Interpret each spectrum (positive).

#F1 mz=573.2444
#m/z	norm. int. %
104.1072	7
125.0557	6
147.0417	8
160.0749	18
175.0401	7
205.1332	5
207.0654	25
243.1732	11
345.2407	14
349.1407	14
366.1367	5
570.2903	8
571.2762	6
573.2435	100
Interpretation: Tentative composition C29H37N2O10+. This scan alone may not settle the call. Estimated probability 0.73. Observed at 134 s.

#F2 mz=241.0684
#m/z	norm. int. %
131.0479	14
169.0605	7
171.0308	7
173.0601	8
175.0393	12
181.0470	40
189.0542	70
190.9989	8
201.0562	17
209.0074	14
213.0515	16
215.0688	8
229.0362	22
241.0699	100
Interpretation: Mass differences fit C2H4O2 to 181.0470. Small ions: 169.0605 C7H9N2O3+. No formula scored well. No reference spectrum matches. Observed at 139 s.

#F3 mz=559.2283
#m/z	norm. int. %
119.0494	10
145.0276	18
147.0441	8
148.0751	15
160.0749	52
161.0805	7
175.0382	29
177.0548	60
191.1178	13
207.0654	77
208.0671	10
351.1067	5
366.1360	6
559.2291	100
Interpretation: Likely formula C28H34N2O10 ([M+H]+, ion C28H35N2O10+). Estimated probability 0.78. Observed at 143 s.
Possible structures for C28H34N2O10 [M+H]+ (probability): CNCCc1c[nH]c2ccc(OC3OC(COC(=O)C=Cc4cc(OC)c(O)c(OC)c4)C(O)C(O)C3O)cc12 (in silico) (0.16) | not listed (0.84)

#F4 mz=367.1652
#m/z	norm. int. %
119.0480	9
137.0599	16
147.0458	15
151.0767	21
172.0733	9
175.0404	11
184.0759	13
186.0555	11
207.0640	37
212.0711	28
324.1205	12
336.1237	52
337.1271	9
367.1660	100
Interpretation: Mass differences fit CH5N to 336.1237. Likely formula C21H22N2O4 ([M+H]+, ion C21H23N2O4+). Estimated probability 0.79. Observed at 132 s.

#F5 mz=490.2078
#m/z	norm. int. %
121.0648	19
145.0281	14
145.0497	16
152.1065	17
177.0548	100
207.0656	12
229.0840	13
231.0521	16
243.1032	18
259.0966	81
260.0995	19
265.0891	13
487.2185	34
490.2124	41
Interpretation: Likely formula C25H31NO9 ([M+H]+, ion C25H32NO9+). This scan alone may not settle the call. Estimated probability 0.76. Observed at 133 s.
Possible structures for C25H31NO9 [M+H]+ (probability): CNCCc1ccc(OC2OC(COC(=O)C=Cc3ccc(O)c(OC)c3)C(O)C(O)C2O)cc1 (in silico) (0.13) | not listed (0.87)

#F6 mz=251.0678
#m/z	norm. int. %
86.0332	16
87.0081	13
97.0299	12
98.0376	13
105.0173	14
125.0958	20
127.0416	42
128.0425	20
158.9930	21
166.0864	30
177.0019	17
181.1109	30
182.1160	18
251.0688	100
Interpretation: Small ions: 125.0958 C8H13O+, 87.0081 C3H3O3+. No formula scored well. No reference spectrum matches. Observed at 139 s.

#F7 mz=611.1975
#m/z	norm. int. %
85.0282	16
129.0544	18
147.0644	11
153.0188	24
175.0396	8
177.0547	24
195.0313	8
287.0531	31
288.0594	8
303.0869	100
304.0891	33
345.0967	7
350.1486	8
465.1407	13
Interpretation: Mass differences fit C6H10O4 to 465.1407. Tentatively Hesperidin, COc1ccc(C2CC(=O)c3c(O)cc(OC4OC(COC5OC(C)C(O)C(O)C5O)C(O)C(O)C4O)cc3O2)cc1O or a related isomer (C28H34O15, [M+H]+). Likely class: Flavonoids. Estimated probability 0.64. Observed at 133 s.
Possible structures for C28H34O15 [M+H]+ (probability): Hesperidin, COc1ccc(C2CC(=O)c3c(O)cc(OC4OC(COC5OC(C)C(O)C(O)C5O)C(O)C(O)C4O)cc3O2)cc1O (0.64) | Clematin, COc1cc(C2CC(=O)c3c(O)cc(OC4OC(COC5OC(C)C(O)C(O)C5O)C(O)C(O)C4O)cc3O2)ccc1O (0.04) | Neohesperidin, COc1ccc(C2CC(=O)c3c(O)cc(OC4OC(CO)C(O)C(O)C4OC4OC(C)C(O)C(O)C4O)cc3O2)cc1O (0.04) | COc1ccc(C=CC(=O)c2c(O)cc(OC3OC(CO)C(O)C(O)C3OC3OC(C)C(O)C(O)C3O)cc2O)cc1O (0.03) | not listed (0.25)

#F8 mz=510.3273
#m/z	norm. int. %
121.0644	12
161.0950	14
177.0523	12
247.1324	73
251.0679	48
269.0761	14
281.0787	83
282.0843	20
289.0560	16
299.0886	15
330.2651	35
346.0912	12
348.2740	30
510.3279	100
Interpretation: Mass differences fit C6H10O5 to 348.2740, C6H12O6 to 330.2651. Tentative composition C24H48NO10+. This scan alone may not settle the call. Observed at 139 s.

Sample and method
Species: Citrus sinensis
Acquired on: maXis 4G
Preparation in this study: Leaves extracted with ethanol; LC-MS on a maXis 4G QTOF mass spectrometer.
Material: leaf
Method: maXis 4G LC-MS
Extract: ethanol
Dataset: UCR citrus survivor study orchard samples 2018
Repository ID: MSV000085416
